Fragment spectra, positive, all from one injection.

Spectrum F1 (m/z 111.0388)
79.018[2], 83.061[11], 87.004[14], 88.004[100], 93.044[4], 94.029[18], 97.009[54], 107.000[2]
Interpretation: Unassigned. RT = 5.5 min

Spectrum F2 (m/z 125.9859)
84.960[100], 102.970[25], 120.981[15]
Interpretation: Reads as calcium adduct ion (CaC3H4NO2+). RT = 5.5 min

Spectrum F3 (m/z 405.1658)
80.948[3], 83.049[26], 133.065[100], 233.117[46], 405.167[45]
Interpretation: Ion formula probably C23H26NaO5+. A better scan would help confirm this. RT = 5.6 min.
Structure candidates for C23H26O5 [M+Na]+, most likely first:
- COc1ccc(C2CC(=O)c3c(OC)cc(OC)c(CC=C(C)C)c3O2)cc1, p=13%
- none of these, p=87%
Peak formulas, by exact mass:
- m/z 405.167 C23H26NaO5+ (precursor)
- m/z 233.117 C14H17O3+
- m/z 133.065 C9H9O+
- m/z 83.049 C5H7O+

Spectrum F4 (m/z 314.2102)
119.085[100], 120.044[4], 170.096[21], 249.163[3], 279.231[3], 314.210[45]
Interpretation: Ion formula C20H28NO2+; adduct and structure open. A better scan would help confirm this. RT = 5.6 min.
Peak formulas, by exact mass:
- m/z 314.210 C20H28NO2+ (precursor)
- m/z 170.096 C12H12N+
- m/z 119.085 C9H11+

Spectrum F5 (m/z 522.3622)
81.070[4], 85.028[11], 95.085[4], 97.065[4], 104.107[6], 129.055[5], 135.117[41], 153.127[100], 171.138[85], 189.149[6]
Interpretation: Likely Rha-C10-C10, CCCCCCCC(CC(=O)O)OC(=O)CC(CCCCCCC)OC1OC(C)C(O)C(O)C1O or a close isomer (C26H48O9, [M+NH4]+). RT = 5.5 min.
Structure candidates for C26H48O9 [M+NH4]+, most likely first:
- Rha-C10-C10, CCCCCCCC(CC(=O)O)OC(=O)CC(CCCCCCC)OC1OC(C)C(O)C(O)C1O, p=76%
- none of these, p=24%
Peak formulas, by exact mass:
- m/z 189.149 C10H21O3+
- m/z 171.138 C10H19O2+
- m/z 153.127 C10H17O+
- m/z 135.117 C10H15+
- m/z 129.055 C6H9O3+
- m/z 97.065 C6H9O+
- m/z 95.085 C7H11+
- m/z 85.028 C4H5O2+

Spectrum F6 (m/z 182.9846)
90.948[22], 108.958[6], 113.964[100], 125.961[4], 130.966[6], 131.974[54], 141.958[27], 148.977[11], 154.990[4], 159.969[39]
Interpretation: Reads as iron adduct ion (FeC5H7N2O2+). RT = 5.4 min

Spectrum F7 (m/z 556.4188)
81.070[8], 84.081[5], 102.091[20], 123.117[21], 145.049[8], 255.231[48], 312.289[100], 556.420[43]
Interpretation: Likely formula C31H57NO7 ([M+H]+, ion C31H58NO7+). RT = 5.3 min.
Structure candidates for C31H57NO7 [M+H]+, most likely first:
- CCCCCCCCCCCCCC(=O)OCCN1C(C)(C)CC(OC(=O)CCC(=O)OCCO)CC1(C)C (in silico), p=18%
- none of these, p=82%
Peak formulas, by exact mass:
- m/z 556.420 C31H58NO7+ (precursor)
- m/z 312.289 C19H38NO2+
- m/z 255.231 C16H31O2+
- m/z 145.049 C6H9O4+
- m/z 123.117 C9H15+
- m/z 102.091 C5H12NO+
- m/z 84.081 C5H10N+
- m/z 81.070 C6H9+

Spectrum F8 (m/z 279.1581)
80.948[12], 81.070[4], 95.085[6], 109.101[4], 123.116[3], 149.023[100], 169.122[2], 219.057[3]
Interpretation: [M+H]+ of C16H22O4; a weak lead is Dibutyl phthalate, CCCCOC(=O)c1ccccc1C(=O)OCCCC or something close to it. RT = 5.5 min.
Structure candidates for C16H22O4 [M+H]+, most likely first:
- Dibutyl phthalate, CCCCOC(=O)c1ccccc1C(=O)OCCCC, p=52%
- Diisobutyl phthalate, CC(C)COC(=O)c1ccccc1C(=O)OCC(C)C, p=8%
- none of these, p=40%
Peak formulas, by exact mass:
- m/z 149.023 C8H5O3+
- m/z 109.101 C8H13+
- m/z 95.085 C7H11+
- m/z 81.070 C6H9+

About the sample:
Species: Homo sapiens
Mass spectrometer: Q Exactive
Extract: methanol-water (1:1)
Clinical group: no disease reported
Material: tooth powder
Method: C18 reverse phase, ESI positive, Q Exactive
Data set: phase2 1000 teeth
Accession: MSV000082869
